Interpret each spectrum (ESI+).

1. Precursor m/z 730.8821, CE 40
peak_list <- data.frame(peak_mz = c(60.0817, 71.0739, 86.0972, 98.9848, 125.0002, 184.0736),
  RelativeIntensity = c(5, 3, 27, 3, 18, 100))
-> Fragments with one fitting formula: 86.0972 C5H12N+, 60.0817 C3H10N+. The spectrum may be mixed. RT = 4.6 min

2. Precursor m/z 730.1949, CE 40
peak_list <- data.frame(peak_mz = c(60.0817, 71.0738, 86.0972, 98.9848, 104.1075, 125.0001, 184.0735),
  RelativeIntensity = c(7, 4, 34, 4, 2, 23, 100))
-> Fragments with one fitting formula: 86.0972 C5H12N+, 60.0817 C3H10N+. The spectrum may be mixed. RT = 4.6 min

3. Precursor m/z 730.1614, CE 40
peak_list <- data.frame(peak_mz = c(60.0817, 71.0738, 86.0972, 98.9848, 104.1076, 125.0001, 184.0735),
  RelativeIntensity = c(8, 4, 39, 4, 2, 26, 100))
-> Fragments with one fitting formula: 86.0972 C5H12N+, 60.0817 C3H10N+. The spectrum may be mixed. RT = 4.6 min

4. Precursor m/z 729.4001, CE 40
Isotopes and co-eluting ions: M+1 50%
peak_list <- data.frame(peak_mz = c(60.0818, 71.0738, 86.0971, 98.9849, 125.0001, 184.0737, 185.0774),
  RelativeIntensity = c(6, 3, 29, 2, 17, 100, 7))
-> Fragments with one fitting formula: 86.0971 C5H12N+. RT = 4.6 min

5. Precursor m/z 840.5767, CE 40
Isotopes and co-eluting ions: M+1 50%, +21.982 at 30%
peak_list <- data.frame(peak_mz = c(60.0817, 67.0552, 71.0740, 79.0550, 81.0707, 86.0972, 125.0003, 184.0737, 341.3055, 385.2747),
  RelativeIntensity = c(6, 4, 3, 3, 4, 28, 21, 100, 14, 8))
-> Probably PS 40:4, C46H82NO10P, as [M+H]+. A better scan would help confirm this. RT = 4.6 min.
Peaks: m/z 60.0817 C3H10N+; m/z 86.0972 C5H12N+; m/z 125.0003 C2H6O4P+; m/z 184.0737 C5H15NO4P+; m/z 385.2747 C18H42O6P+

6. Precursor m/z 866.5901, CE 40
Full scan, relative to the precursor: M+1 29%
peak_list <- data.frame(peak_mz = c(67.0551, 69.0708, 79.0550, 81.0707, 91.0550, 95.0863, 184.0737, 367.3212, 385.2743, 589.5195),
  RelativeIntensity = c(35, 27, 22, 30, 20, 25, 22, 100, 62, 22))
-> Fragments with one fitting formula: 95.0863 C7H11+, 91.0550 C7H7+, 81.0707 C6H9+, 79.0550 C6H7+, 69.0708 C5H9+, 67.0551 C5H7+. Commonly read as 91.0550 (benzyl or tropylium), though other structures fit. RT = 4.7 min

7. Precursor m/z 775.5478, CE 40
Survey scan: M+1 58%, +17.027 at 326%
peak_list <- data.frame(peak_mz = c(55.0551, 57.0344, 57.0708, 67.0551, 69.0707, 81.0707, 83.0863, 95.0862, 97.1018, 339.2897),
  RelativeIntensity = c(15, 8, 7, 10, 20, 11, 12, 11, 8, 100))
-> Tentative composition C42H80O10P+. RT = 4.7 min

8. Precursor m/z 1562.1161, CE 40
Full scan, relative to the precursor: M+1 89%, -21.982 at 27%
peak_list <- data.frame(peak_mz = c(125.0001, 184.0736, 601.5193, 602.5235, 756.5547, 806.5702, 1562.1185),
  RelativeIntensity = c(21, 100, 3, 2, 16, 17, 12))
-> Tentative composition C86H160N2NaO16P2+. RT = 4.8 min

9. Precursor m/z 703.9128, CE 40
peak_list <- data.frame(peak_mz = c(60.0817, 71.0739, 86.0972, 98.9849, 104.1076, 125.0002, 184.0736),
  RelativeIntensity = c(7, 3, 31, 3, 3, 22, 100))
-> Fragments with one fitting formula: 86.0972 C5H12N+, 60.0817 C3H10N+. The spectrum may be mixed. RT = 4.8 min

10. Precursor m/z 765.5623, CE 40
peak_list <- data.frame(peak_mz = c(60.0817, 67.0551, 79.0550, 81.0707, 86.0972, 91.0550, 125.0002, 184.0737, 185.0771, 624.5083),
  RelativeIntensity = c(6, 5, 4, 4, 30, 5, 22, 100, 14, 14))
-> Probably PC O-36:6, C44H78NO7P, as [M+H]+. What was isolated is the M+1 isotope of that ion. RT = 4.9 min

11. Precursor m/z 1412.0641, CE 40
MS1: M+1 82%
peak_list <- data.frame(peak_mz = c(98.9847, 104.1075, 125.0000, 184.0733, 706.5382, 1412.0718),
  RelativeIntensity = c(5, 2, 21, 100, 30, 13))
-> Tentative composition C76H153N2O16P2+. RT = 4.9 min.
Peaks: m/z 98.9847 H4O4P+; m/z 125.0000 C2H6O4P+; m/z 184.0733 C9H12O4+•; m/z 1412.0718 C76H153N2O16P2+ (precursor)

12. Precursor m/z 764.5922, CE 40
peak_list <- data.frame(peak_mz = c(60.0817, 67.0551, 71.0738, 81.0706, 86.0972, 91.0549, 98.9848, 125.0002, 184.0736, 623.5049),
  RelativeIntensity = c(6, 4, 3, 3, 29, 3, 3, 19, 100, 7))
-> Fragments with one fitting formula: 86.0972 C5H12N+, 60.0817 C3H10N+. The spectrum may be mixed. RT = 5.0 min

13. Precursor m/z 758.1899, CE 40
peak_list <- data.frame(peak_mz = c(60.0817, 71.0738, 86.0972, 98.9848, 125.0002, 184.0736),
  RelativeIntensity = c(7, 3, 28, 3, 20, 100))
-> Fragments with one fitting formula: 86.0972 C5H12N+, 60.0817 C3H10N+. Tentative formulas, best first: C28H41NO21P+ (score 0.33, explains 100%); C33H37NNaO18+ (score 0.27, explains 100%). The spectrum may be mixed. RT = 5.2 min

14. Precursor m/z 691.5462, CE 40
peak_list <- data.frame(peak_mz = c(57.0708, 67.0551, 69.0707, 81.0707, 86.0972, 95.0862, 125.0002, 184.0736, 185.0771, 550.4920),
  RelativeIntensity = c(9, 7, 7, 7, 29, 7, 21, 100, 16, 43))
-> Probably PC O-30:1, C38H76NO7P, as [M+H]+. What was isolated is the M+1 isotope of that ion. The spectrum may be mixed. RT = 5.2 min

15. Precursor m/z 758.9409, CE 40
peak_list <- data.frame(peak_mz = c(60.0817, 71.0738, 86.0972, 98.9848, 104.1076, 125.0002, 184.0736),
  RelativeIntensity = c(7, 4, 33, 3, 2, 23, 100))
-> Fragments with one fitting formula: 86.0972 C5H12N+, 60.0817 C3H10N+. The spectrum may be mixed. RT = 5.2 min

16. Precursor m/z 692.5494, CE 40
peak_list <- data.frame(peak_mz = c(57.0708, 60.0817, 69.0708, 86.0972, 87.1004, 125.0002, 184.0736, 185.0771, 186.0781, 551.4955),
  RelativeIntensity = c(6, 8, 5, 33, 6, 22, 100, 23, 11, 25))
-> Fragments with one fitting formula: 86.0972 C5H12N+, 60.0817 C3H10N+. The spectrum may be mixed. RT = 5.2 min

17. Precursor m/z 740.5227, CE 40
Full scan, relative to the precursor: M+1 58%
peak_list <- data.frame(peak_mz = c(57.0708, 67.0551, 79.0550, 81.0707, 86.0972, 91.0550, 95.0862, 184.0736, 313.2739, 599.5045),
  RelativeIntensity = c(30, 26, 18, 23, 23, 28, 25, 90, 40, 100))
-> Ion formula C41H75NO8P+; adduct and structure open. Likely class: Glycerophospholipids. RT = 5.2 min.
Peaks: m/z 57.0708 C4H9+; m/z 67.0551 C5H7+; m/z 79.0550 C6H7+; m/z 81.0707 C6H9+; m/z 86.0972 C5H12N+; m/z 91.0550 C7H7+; m/z 95.0862 C7H11+; m/z 184.0736 C5H15NO4P+

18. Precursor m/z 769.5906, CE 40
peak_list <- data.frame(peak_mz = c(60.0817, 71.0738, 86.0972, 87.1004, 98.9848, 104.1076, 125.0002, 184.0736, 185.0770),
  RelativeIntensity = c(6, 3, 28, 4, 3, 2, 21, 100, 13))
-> A weak lead: PC O-36:4, C44H82NO7P, [M+H]+. What was isolated is the M+1 isotope of that ion. RT = 5.2 min

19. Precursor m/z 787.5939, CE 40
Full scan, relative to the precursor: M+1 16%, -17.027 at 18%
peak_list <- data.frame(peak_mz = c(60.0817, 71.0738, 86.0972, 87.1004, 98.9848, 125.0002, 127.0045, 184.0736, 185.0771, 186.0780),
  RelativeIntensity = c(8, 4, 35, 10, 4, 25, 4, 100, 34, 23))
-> Tentative composition C43H84N2O8P+. Another ion of the same compound would help confirm this. RT = 5.3 min.
Peaks: m/z 60.0817 C3H10N+; m/z 86.0972 C5H12N+; m/z 125.0002 C2H6O4P+; m/z 184.0736 C5H15NO4P+

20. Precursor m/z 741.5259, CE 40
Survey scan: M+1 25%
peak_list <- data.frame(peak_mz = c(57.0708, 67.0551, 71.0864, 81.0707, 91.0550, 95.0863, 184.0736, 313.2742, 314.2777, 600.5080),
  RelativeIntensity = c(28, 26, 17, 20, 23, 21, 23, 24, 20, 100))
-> Ion formula C41H75NO8P+; adduct and structure open. What was isolated is the M+1 isotope of that ion. RT = 5.3 min

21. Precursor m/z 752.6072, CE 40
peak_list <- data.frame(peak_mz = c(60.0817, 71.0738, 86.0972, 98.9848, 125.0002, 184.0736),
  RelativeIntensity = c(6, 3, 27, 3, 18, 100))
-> Fragments with one fitting formula: 86.0972 C5H12N+. RT = 5.3 min

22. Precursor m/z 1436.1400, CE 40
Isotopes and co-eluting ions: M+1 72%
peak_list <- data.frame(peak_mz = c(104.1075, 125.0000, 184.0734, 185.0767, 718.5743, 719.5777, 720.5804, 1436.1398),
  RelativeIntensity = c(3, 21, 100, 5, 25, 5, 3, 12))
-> Probably PC O-32:1, C40H80NO7P, as [2M+H]+. Another ion of the same compound would help confirm this. RT = 5.4 min.
Peaks: m/z 125.0000 C2H6O4P+; m/z 184.0734 C9H12O4+•; m/z 1436.1398 C80H161N2O14P2+ (precursor)

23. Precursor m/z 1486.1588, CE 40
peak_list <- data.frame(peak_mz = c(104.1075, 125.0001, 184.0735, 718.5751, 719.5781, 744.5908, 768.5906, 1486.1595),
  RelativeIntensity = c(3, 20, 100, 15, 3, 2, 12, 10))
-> A weak lead: PC O-33:1, C41H82NO7P, [2M+Na]+. Another ion of the same compound would help confirm this. RT = 5.5 min

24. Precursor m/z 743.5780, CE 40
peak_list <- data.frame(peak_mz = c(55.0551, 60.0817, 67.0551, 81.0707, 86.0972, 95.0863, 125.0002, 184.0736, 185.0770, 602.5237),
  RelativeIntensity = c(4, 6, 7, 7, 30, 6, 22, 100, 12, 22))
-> Probably PC O-34:3, C42H80NO7P, as [M+H]+. What was isolated is the M+1 isotope of that ion. RT = 5.6 min

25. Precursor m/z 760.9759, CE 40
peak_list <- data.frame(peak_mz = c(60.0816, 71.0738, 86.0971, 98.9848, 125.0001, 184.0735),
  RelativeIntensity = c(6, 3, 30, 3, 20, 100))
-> Fragments with one fitting formula: 86.0971 C5H12N+, 60.0816 C3H10N+. The spectrum may be mixed. RT = 5.6 min

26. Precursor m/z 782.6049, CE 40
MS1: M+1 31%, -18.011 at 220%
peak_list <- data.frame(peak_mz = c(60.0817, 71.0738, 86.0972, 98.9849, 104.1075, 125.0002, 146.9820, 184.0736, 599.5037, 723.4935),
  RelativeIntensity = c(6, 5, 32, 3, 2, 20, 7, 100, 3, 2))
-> Tentative composition C45H85NO7P+. RT = 5.6 min.
Peaks: m/z 60.0817 C3H10N+; m/z 86.0972 C5H12N+; m/z 125.0002 C2H6O4P+; m/z 184.0736 C5H15NO4P+

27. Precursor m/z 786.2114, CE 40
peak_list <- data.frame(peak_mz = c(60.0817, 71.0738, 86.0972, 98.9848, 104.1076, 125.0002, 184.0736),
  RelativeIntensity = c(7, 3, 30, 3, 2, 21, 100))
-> Fragments with one fitting formula: 86.0972 C5H12N+, 60.0817 C3H10N+. RT = 5.7 min

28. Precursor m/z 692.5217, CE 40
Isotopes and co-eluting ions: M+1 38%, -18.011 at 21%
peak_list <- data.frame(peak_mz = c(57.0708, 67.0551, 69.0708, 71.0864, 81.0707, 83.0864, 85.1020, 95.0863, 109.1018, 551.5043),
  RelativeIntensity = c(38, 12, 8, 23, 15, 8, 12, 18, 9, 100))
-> Ion formula C37H75NO8P+; adduct and structure open. RT = 5.8 min.
Peaks: m/z 57.0708 C4H9+; m/z 67.0551 C5H7+; m/z 69.0708 C5H9+; m/z 71.0864 C5H11+; m/z 81.0707 C6H9+; m/z 83.0864 C6H11+; m/z 85.1020 C6H13+; m/z 95.0863 C7H11+; m/z 109.1018 C8H13+

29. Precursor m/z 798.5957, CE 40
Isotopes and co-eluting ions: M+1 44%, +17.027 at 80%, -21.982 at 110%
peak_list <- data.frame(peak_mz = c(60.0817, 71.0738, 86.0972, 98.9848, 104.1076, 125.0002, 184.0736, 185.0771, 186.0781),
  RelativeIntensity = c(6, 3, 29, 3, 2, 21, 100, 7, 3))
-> Fragments with one fitting formula: 86.0972 C5H12N+, 60.0817 C3H10N+. RT = 5.8 min

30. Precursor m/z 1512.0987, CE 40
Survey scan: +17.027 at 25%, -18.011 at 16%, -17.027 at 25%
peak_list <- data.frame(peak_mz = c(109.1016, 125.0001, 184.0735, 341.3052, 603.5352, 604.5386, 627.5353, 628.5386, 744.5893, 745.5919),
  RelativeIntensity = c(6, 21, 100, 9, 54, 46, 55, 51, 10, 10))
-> Tentative composition C84H157N2O16P2+. Another ion of the same compound would help confirm this. Some main peaks are unassigned, so the spectrum may be mixed. RT = 5.9 min

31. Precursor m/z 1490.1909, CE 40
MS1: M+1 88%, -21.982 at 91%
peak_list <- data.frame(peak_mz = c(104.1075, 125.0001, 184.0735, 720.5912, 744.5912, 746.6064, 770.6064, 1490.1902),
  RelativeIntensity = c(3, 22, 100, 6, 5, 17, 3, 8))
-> Tentative composition C82H168N2NaO14P2+. Another ion of the same compound would help confirm this. RT = 6.0 min

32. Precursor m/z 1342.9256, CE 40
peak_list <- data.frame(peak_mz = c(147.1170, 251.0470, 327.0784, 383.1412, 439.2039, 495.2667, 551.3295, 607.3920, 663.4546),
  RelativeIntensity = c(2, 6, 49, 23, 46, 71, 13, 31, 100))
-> Tentative composition C84H130NO8P2+. Another ion of the same compound would help confirm this. RT = 6.0 min.
Peaks: m/z 251.0470 C5H17O7P2+; m/z 327.0784 C11H21O7P2+; m/z 383.1412 C15H29O7P2+; m/z 439.2039 C19H37O7P2+; m/z 495.2667 C23H45O7P2+

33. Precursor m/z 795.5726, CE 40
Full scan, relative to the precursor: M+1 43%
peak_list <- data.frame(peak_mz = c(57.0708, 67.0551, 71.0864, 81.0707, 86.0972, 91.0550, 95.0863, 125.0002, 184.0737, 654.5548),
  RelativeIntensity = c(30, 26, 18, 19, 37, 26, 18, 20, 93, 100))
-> Ion formula C45H81NO8P+; adduct and structure open. Likely class: Glycerophospholipids. What was isolated is the M+1 isotope of that ion. RT = 6.1 min

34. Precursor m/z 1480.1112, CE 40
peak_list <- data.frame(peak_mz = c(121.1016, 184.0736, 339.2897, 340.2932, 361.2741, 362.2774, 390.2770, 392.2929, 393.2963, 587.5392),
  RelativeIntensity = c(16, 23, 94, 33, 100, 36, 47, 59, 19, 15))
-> Tentative composition C84H157N2O14P2+. Another ion of the same compound would help confirm this. RT = 6.2 min

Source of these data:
Organism: Homo sapiens; Rickettsia parkeri
Acquired on: Thermo Q Exactive HF hybrid Orbitrap
Treatment: Rickettsia parkeri infection
Strain: A549
Material: A549 cells
Time: 4 days
Data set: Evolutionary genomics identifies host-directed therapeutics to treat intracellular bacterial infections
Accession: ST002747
